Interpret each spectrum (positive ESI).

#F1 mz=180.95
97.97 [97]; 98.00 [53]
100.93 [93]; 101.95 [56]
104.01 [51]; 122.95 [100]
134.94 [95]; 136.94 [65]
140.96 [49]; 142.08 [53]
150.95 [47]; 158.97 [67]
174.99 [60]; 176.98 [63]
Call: Reads as inorganic or metal-containing ion. It comes off at 5.0 min.

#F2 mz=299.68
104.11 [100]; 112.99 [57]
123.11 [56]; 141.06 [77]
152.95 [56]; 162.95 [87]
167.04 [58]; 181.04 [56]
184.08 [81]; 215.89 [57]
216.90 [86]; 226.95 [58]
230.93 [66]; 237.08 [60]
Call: Reads as inorganic or metal-containing ion. It comes off at 6.9 min.

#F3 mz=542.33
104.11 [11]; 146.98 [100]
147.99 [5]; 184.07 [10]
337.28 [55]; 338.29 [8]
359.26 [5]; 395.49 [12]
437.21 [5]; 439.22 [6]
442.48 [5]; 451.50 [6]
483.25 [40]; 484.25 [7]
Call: Ion formula probably C28H49NO7P+. It comes off at 6.0 min.

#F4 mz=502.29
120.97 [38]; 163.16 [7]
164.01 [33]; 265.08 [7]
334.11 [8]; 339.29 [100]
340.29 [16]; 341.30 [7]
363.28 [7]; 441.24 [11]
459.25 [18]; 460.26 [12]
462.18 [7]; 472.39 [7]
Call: A weak lead: LPE 18:1, C23H46NO7P, [M+Na]+. It comes off at 6.3 min.

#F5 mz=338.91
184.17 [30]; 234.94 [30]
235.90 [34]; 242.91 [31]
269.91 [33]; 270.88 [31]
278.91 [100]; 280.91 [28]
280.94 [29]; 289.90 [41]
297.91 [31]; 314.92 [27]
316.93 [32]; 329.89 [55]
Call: Reads as inorganic or metal-containing ion. It comes off at 5.0 min.

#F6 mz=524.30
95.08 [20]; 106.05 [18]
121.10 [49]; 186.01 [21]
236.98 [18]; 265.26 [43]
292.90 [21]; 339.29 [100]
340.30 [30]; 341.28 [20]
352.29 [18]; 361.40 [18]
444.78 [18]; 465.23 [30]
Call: Ion formula probably C24H47NO9P+. A better scan would help confirm this. It comes off at 6.2 min.

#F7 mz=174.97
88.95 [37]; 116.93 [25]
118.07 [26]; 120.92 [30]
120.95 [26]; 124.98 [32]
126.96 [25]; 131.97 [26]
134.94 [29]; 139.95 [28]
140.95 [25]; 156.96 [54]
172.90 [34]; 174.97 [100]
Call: Reads as inorganic or metal-containing ion. It comes off at 5.4 min.

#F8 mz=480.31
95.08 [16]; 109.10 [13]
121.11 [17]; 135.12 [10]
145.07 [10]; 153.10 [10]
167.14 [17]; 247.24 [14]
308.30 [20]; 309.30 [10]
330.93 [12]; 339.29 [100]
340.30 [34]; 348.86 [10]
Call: Ion formula probably C23H47NO7P+. A better scan would help confirm this. It comes off at 6.2 min.

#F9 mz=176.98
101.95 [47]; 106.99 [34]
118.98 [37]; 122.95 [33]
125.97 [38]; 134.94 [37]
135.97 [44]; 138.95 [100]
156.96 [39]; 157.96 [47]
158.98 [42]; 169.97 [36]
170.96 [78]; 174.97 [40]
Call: Reads as inorganic or metal-containing ion. It comes off at 4.6 min.

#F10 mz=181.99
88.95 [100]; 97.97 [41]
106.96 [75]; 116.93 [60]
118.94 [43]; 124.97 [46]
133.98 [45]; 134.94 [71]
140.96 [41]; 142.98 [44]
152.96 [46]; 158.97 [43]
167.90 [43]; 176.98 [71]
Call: Reads as inorganic or metal-containing ion. It comes off at 4.9 min.

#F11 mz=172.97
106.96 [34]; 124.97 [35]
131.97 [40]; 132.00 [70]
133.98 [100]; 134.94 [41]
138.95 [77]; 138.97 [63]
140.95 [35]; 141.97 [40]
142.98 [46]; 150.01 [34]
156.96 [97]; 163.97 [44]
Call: Reads as inorganic or metal-containing ion. It comes off at 5.0 min.

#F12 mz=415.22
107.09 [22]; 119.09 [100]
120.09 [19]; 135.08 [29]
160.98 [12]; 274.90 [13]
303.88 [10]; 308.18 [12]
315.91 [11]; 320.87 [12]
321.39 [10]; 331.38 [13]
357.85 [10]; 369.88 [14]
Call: Ion formula probably C24H31O6+. A better scan would help confirm this. It comes off at 5.5 min.

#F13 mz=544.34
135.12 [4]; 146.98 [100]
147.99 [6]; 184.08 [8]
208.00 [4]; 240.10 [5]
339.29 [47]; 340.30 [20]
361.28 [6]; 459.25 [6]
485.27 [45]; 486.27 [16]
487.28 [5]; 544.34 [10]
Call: Ion formula probably C28H51NO7P+. It comes off at 6.3 min.

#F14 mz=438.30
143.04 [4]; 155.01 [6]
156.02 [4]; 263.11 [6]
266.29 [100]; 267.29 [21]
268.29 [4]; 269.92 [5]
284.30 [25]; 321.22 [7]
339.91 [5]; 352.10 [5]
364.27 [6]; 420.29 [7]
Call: A weak lead: LPE O-16:1, C21H44NO6P, [M+H]+. It comes off at 6.4 min.

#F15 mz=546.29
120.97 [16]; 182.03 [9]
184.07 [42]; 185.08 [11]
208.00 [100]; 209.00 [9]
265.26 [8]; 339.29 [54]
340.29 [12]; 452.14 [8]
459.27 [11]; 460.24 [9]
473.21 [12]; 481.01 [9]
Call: A weak lead: LPS 18:1, C24H46NO9P, [M+Na]+. This ion alone may not settle the call. It comes off at 6.2 min.

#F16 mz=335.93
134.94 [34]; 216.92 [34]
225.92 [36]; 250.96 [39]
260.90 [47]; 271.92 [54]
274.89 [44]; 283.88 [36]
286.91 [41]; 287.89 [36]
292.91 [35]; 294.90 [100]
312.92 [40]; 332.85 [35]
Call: Reads as inorganic or metal-containing ion. It comes off at 4.9 min.

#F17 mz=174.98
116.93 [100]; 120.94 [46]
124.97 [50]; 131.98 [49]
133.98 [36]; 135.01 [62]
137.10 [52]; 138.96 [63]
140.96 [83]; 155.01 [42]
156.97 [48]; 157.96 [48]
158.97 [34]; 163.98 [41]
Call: Reads as inorganic or metal-containing ion. It comes off at 6.1 min.

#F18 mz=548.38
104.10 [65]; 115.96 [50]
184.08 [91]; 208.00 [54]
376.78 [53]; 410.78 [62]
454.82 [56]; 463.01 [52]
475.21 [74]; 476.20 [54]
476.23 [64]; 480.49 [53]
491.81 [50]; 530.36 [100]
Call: Ion formula probably C28H55NO7P+. A better scan would help confirm this. It comes off at 6.6 min.

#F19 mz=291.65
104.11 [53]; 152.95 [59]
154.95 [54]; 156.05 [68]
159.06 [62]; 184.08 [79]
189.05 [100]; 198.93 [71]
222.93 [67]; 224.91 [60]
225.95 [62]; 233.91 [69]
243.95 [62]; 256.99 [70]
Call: Reads as inorganic or metal-containing ion. It comes off at 6.1 min.

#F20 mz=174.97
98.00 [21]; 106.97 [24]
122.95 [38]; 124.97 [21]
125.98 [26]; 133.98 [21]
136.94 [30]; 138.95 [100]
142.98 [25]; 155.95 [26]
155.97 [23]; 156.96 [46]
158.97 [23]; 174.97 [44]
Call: Reads as inorganic or metal-containing ion. It comes off at 4.9 min.

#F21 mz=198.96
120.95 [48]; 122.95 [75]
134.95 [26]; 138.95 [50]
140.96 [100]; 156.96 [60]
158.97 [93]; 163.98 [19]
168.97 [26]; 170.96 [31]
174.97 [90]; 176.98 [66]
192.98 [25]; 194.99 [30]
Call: Reads as inorganic or metal-containing ion. It comes off at 6.6 min.

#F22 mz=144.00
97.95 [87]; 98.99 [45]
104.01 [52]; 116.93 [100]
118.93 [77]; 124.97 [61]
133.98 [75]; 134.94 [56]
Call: Reads as inorganic or metal-containing ion. It comes off at 5.9 min.

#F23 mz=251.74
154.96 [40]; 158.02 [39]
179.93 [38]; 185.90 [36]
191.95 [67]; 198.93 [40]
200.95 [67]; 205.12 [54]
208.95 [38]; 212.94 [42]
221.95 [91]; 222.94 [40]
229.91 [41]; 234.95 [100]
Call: Reads as inorganic or metal-containing ion. It comes off at 4.7 min.

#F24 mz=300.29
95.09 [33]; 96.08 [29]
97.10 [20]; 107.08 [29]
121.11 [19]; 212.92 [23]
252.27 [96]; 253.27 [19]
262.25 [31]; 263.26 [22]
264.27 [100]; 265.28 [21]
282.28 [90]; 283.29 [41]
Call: Ion formula probably C18H38NO2+. It comes off at 5.9 min.

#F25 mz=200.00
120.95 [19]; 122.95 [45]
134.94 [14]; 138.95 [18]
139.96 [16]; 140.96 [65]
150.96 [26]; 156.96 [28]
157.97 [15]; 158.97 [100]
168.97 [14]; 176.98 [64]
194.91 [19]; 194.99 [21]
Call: Reads as inorganic or metal-containing ion. It comes off at 6.8 min.

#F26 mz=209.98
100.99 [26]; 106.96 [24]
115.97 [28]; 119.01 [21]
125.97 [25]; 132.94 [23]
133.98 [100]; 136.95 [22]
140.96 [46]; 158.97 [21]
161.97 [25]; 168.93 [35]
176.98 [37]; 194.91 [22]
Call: Reads as inorganic or metal-containing ion. It comes off at 5.3 min.

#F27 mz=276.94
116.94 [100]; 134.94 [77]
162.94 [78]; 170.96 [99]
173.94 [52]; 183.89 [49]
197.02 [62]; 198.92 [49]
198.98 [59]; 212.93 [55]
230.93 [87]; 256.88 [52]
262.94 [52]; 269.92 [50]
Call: Reads as inorganic or metal-containing ion. It comes off at 4.6 min.

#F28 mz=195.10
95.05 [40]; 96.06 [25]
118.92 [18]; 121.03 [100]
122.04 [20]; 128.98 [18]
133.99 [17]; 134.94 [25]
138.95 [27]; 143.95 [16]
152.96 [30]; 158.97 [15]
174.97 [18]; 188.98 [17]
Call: Ion formula probably C11H15O3+. A better scan would help confirm this. It comes off at 5.6 min.

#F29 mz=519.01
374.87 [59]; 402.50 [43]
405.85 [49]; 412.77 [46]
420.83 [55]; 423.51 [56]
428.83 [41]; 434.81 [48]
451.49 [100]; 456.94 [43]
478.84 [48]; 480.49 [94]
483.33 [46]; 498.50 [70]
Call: Reads as inorganic or metal-containing ion. It comes off at 5.4 min.

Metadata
Species: Homo sapiens
Acquired on: maXis
Preparation in this study: Sputum extracted sequentially with ethyl acetate then methanol, dried and redissolved in methanol. Bruker maXis qTOF, water/acetonitrile gradient with 0.1% formic acid, 840 s run, positive ion data-dependent MS/MS.
Method: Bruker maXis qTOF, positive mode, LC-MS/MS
Clinical group: cystic fibrosis
Material: sputum
Extract: ethyl acetate then methanol
Title: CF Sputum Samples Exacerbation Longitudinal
